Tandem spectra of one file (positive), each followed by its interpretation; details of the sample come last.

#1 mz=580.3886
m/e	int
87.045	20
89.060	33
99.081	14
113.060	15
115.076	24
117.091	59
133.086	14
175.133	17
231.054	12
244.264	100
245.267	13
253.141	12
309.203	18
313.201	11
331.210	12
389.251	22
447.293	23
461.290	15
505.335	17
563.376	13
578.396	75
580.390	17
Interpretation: Small ions: 133.086 C6H13O3+, 117.091 C6H13O2+, 115.076 C6H11O2+, 113.060 C6H9O2+, 99.081 C6H11O+, 89.060 C4H9O2+, 87.045 C4H7O2+. Often a marker: 89.060 (polyethylene glycol unit); isomers are possible. tR 25.9 min.

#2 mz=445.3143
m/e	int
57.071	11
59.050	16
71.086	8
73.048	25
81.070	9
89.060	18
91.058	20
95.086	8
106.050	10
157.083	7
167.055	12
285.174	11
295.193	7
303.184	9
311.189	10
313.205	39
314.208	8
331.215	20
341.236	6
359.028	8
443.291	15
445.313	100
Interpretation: Small ions: 106.050 C3H8NO3+, 95.086 C7H11+, 89.060 C4H9O2+, 81.070 C6H9+, 71.086 C5H11+, 59.050 C3H7O+, 57.071 C4H9+. Often a marker: 89.060 (polyethylene glycol unit); isomers are possible. tR 25.9 min.

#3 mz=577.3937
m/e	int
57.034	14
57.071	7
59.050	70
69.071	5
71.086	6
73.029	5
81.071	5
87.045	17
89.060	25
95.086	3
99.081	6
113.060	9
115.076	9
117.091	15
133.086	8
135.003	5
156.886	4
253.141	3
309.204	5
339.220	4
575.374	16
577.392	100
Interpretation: Small ions: 133.086 C6H13O3+, 117.091 C6H13O2+, 115.076 C6H11O2+, 113.060 C6H9O2+, 99.081 C6H11O+, 89.060 C4H9O2+, 87.045 C4H7O2+, 81.071 C6H9+, 73.029 C3H5O2+, 71.086 C5H11+, 69.071 C5H9+, 59.050 C3H7O+, 57.071 C4H9+. Often a marker: 89.060 (polyethylene glycol unit); isomers are possible. tR 25.9 min.

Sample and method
Sample origin: Theonella swinhoei
Mass spectrometer: Q Exactive
Preparation in this study: Sponge extracts analysed by LC-MS on a Q Exactive; extraction phases and collision energy settings varied between runs.
Dataset: Theonella swinhoei (white chemotype)
Repository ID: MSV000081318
